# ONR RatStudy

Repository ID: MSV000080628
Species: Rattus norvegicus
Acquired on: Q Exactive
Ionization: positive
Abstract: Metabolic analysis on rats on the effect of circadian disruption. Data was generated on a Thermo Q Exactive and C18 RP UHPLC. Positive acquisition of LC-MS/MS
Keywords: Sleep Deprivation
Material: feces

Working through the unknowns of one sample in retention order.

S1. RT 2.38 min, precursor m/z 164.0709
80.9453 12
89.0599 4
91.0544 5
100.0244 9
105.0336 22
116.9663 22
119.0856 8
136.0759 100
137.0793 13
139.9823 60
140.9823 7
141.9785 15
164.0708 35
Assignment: Composition C9H10NO2+; not identified further.

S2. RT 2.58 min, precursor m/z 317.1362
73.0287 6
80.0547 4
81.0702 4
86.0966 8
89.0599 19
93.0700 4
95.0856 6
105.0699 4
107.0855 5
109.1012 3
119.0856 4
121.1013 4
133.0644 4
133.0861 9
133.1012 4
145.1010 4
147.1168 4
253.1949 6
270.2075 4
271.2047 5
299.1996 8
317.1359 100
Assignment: Fragments with one fitting formula: 147.1168 C11H15+, 145.1010 C11H13+, 133.1012 C10H13+, 121.1013 C9H13+, 119.0856 C9H11+, 109.1012 C8H13+, 107.0855 C8H11+, 105.0699 C8H9+, 95.0856 C7H11+, 93.0700 C7H9+, 89.0599 C4H9O2+, 86.0966 C5H12N+, 81.0702 C6H9+, 73.0287 C3H5O2+. Ranked ion formulas (unconfirmed): C13H21N2O7+ (score 0.13, explains 75%).

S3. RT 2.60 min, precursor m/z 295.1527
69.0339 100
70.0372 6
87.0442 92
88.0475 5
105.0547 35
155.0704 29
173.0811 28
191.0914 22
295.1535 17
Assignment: Best ion formula, uncertain: C16H23O5+. This scan alone may not settle the call.
Annotated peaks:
- 69.0339: C4H5O+
- 87.0442: C4H7O2+
- 105.0547: C4H9O3+
- 155.0704: C8H11O3+
- 173.0811: C8H13O4+
- 191.0914: C8H15O5+
- 295.1535: C16H23O5+ (precursor)

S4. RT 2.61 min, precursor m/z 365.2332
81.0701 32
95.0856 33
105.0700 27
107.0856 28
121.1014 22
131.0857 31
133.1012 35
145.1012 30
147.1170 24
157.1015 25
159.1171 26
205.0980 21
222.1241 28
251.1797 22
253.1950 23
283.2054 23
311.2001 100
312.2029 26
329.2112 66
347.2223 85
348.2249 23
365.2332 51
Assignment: Mass differences fit H2O to 347.2223, 2 H2O to 329.2112. Fragments with one fitting formula: 159.1171 C12H15+, 157.1015 C12H13+, 147.1170 C11H15+, 145.1012 C11H13+, 133.1012 C10H13+, 131.0857 C10H11+, 121.1014 C9H13+, 107.0856 C8H11+, 105.0700 C8H9+, 95.0856 C7H11+, 81.0701 C6H9+.

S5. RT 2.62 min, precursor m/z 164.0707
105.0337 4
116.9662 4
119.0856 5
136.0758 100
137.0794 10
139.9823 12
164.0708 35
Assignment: Composition C9H10NO2+; not identified further. This scan alone may not settle the call.
Ranked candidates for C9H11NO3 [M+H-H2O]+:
- Tyrosine, NC(Cc1ccc(O)cc1)C(=O)O 0.13
- not listed 0.87
Annotated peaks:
- 105.0337: C7H5O+
- 136.0758: C8H10NO+
- 164.0708: C9H10NO2+ (precursor)

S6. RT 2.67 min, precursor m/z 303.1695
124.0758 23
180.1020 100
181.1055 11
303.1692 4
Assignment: Best ion formula, uncertain: C17H23N2O3+.
Annotated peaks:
- 124.0758: C7H10NO+
- 180.1020: C10H14NO2+
- 303.1692: C17H23N2O3+ (precursor)

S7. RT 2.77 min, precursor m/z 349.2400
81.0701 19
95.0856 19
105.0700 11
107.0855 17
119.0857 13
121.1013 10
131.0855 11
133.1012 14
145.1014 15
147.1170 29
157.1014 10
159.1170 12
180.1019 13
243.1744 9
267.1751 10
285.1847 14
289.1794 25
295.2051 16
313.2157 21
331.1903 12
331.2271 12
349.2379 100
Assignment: Fragments with one fitting formula: 159.1170 C12H15+, 157.1014 C12H13+, 147.1170 C11H15+, 145.1014 C11H13+, 133.1012 C10H13+, 131.0855 C10H11+, 121.1013 C9H13+, 119.0857 C9H11+, 107.0855 C8H11+, 105.0700 C8H9+, 95.0856 C7H11+, 81.0701 C6H9+.

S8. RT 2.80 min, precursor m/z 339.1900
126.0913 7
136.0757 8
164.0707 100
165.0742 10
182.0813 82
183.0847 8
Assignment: Ranked ion formulas (unconfirmed): C17H27N2O5+ (score 0.13, explains 85%).

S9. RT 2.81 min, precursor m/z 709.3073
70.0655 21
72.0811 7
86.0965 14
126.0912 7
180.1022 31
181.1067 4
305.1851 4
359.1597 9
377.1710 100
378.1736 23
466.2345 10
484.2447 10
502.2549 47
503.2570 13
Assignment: Fragments with one fitting formula: 86.0965 C5H12N+, 72.0811 C4H10N+, 70.0655 C4H8N+.

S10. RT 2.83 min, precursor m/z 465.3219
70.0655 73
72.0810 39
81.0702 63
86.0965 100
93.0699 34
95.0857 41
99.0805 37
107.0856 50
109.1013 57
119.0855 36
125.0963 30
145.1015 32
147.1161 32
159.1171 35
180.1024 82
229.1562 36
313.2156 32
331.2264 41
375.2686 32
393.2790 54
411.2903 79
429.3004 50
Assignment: Mass differences fit 2 H2O to 429.3004, 3 H2O to 411.2903. Fragments with one fitting formula: 159.1171 C12H15+, 147.1161 C11H15+, 145.1015 C11H13+, 125.0963 C8H13O+, 119.0855 C9H11+, 109.1013 C8H13+, 107.0856 C8H11+, 95.0857 C7H11+, 93.0699 C7H9+, 86.0965 C5H12N+, 81.0702 C6H9+, 72.0810 C4H10N+, 70.0655 C4H8N+.

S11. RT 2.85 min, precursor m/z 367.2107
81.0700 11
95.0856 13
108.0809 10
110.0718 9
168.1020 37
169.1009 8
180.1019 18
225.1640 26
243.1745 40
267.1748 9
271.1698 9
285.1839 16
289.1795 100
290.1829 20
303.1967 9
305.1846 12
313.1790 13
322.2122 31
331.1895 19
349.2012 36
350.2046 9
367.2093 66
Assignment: Mass differences fit H2O to 349.2012, 2 H2O to 331.1895, 3 H2O to 313.1790. Fragments with one fitting formula: 169.1009 C13H13+, 108.0809 C7H10N+, 95.0856 C7H11+, 81.0700 C6H9+.

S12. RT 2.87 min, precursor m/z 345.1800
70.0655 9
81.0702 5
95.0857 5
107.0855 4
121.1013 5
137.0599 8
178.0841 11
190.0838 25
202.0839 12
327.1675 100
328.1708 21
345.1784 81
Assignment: Fragments with one fitting formula: 95.0857 C7H11+, 81.0702 C6H9+, 70.0655 C4H8N+.

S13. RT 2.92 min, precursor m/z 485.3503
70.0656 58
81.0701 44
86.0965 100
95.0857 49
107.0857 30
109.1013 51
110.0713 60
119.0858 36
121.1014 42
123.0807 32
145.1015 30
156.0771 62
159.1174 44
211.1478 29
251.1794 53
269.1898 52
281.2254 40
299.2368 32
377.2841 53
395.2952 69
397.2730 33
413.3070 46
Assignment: Fragments with one fitting formula: 159.1174 C12H15+, 145.1015 C11H13+, 123.0807 C8H11O+, 121.1014 C9H13+, 119.0858 C9H11+, 110.0713 C5H8N3+, 109.1013 C8H13+, 107.0857 C8H11+, 95.0857 C7H11+, 86.0965 C5H12N+, 81.0701 C6H9+, 70.0656 C4H8N+.

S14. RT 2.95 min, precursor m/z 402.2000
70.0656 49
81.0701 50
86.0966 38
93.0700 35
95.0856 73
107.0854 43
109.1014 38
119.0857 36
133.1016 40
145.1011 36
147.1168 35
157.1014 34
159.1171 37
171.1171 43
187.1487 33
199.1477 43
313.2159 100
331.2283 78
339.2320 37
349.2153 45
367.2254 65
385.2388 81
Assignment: Fragments with one fitting formula: 171.1171 C13H15+, 159.1171 C12H15+, 157.1014 C12H13+, 147.1168 C11H15+, 145.1011 C11H13+, 133.1016 C10H13+, 119.0857 C9H11+, 109.1014 C8H13+, 107.0854 C8H11+, 95.0856 C7H11+, 93.0700 C7H9+, 86.0966 C5H12N+, 81.0701 C6H9+, 70.0656 C4H8N+.

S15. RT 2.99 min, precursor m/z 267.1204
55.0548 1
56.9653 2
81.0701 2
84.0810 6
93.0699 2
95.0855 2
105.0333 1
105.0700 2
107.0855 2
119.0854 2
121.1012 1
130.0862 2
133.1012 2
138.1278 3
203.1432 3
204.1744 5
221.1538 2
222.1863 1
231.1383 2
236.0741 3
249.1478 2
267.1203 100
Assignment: Fragments with one fitting formula: 121.1012 C9H13+, 107.0855 C8H11+, 105.0700 C8H9+, 95.0855 C7H11+, 93.0699 C7H9+, 84.0810 C5H10N+, 81.0701 C6H9+, 55.0548 C4H7+.

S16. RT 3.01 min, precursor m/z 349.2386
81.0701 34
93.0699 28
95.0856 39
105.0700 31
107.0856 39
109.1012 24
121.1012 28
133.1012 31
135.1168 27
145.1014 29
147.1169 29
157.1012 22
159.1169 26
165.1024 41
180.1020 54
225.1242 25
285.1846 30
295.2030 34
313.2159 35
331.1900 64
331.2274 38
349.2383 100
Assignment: Likely formula C21H32O4 ([M+H]+, ion C21H33O4+).
Ranked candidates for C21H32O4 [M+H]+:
- Alfadolone, CC12CC(=O)C3C(CCC4CC(O)CCC43C)C1CCC2C(=O)CO 0.26
- COC(=O)C1CCC2C3CCC4CC(O)CCC4(C)C3C(=O)CC12C 0.14
- CC(=O)C1(O)CCC2C3CCC4CC(O)CCC4(C)C3C(=O)CC21C 0.12
- CC(=O)C1CCC2C3CCC4CC(O)C(O)CC4(C)C3C(=O)CC12C 0.05
- not listed 0.43
Annotated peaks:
- 81.0701: C6H9+
- 93.0699: C7H9+
- 95.0856: C7H11+
- 105.0700: C8H9+
- 107.0856: C8H11+
- 109.1012: C8H13+
- 121.1012: C9H13+
- 133.1012: C10H13+
- 135.1168: C10H15+
- 145.1014: C11H13+
- 147.1169: C11H15+
- 157.1012: C12H13+
- 159.1169: C12H15+
- 285.1846: C19H25O2+
- 313.2159: C21H29O2+
- 331.2274: C21H31O3+
- 349.2383: C21H33O4+ (precursor)

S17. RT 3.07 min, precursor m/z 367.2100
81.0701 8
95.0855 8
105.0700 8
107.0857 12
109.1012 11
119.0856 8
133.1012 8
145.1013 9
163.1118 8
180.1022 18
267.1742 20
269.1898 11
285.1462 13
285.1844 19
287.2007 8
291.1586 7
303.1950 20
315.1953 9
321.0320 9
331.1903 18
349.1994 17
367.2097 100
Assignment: Best ion formula, uncertain: C20H31O6+. This scan alone may not settle the call.
Annotated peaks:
- 81.0701: C6H9+
- 95.0855: C7H11+
- 105.0700: C8H9+
- 107.0857: C8H11+
- 109.1012: C8H13+
- 119.0856: C9H11+
- 133.1012: C10H13+
- 145.1013: C11H13+
- 163.1118: C11H15O+
- 267.1742: C19H23O+
- 269.1898: C19H25O+
- 285.1844: C19H25O2+
- 287.2007: C19H27O2+
- 291.1586: C17H23O4+
- 303.1950: C19H27O3+
- 331.1903: C20H27O4+
- 349.1994: C20H29O5+
- 367.2097: C20H31O6+ (precursor)

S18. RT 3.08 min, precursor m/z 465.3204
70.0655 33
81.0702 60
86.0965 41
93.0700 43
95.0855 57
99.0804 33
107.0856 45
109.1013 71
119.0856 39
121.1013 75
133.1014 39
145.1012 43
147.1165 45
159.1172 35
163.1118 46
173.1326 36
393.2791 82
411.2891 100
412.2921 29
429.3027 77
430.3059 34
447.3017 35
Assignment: Mass differences fit 3 H2O to 411.2891. Fragments with one fitting formula: 173.1326 C13H17+, 159.1172 C12H15+, 147.1165 C11H15+, 145.1012 C11H13+, 133.1014 C10H13+, 121.1013 C9H13+, 119.0856 C9H11+, 109.1013 C8H13+, 107.0856 C8H11+, 95.0855 C7H11+, 93.0700 C7H9+, 86.0965 C5H12N+, 81.0702 C6H9+, 70.0655 C4H8N+.

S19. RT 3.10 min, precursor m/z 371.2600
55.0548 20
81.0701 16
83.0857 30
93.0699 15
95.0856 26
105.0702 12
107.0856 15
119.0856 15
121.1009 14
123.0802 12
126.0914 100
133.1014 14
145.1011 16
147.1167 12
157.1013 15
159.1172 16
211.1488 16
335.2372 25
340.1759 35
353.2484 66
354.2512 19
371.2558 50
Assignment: Likely formula C24H38O5 ([M+H-2H2O]+, ion C24H35O3+).
Annotated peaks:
- 55.0548: C4H7+
- 81.0701: C6H9+
- 83.0857: C6H11+
- 93.0699: C7H9+
- 95.0856: C7H11+
- 105.0702: C8H9+
- 107.0856: C8H11+
- 119.0856: C9H11+
- 121.1009: C9H13+
- 123.0802: C8H11O+
- 133.1014: C10H13+
- 145.1011: C11H13+
- 147.1167: C11H15+
- 157.1013: C12H13+
- 159.1172: C12H15+
- 211.1488: C16H19+
- 335.2372: C24H31O+
- 353.2484: C24H33O2+
- 371.2558: C24H35O3+ (precursor)

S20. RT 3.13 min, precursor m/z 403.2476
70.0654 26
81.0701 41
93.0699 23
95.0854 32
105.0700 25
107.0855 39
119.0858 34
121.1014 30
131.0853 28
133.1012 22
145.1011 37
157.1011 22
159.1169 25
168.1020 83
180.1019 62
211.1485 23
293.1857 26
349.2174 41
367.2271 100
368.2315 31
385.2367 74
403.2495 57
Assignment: Mass differences fit H2O to 385.2367, 2 H2O to 367.2271, 3 H2O to 349.2174. Fragments with one fitting formula: 159.1169 C12H15+, 157.1011 C12H13+, 145.1011 C11H13+, 133.1012 C10H13+, 131.0853 C10H11+, 121.1014 C9H13+, 119.0858 C9H11+, 107.0855 C8H11+, 105.0700 C8H9+, 95.0854 C7H11+, 93.0699 C7H9+, 81.0701 C6H9+, 70.0654 C4H8N+.

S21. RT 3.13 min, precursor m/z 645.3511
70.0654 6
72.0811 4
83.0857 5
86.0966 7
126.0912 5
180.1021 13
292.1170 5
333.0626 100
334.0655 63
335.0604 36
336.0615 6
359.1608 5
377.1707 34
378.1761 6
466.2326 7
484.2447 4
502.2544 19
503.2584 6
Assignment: Best ion formula, uncertain: C33H49N4O9+. Another ion of the same compound would help confirm this.
Annotated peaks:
- 70.0654: C4H8N+
- 72.0811: C4H10N+
- 83.0857: C6H11+
- 86.0966: C5H12N+
- 126.0912: C7H12NO+
- 180.1021: C10H14NO2+
- 359.1608: C19H23N2O5+
- 377.1707: C19H25N2O6+
- 466.2326: C26H32N3O5+
- 484.2447: C26H34N3O6+
- 502.2544: C26H36N3O7+

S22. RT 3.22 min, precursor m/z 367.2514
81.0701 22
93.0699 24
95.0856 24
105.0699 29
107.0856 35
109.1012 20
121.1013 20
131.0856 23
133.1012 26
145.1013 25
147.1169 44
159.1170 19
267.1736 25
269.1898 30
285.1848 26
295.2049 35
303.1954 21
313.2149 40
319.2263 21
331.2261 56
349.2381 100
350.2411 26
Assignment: Fragments with one fitting formula: 159.1170 C12H15+, 147.1169 C11H15+, 145.1013 C11H13+, 133.1012 C10H13+, 131.0856 C10H11+, 121.1013 C9H13+, 109.1012 C8H13+, 107.0856 C8H11+, 105.0699 C8H9+, 95.0856 C7H11+, 93.0699 C7H9+, 81.0701 C6H9+.
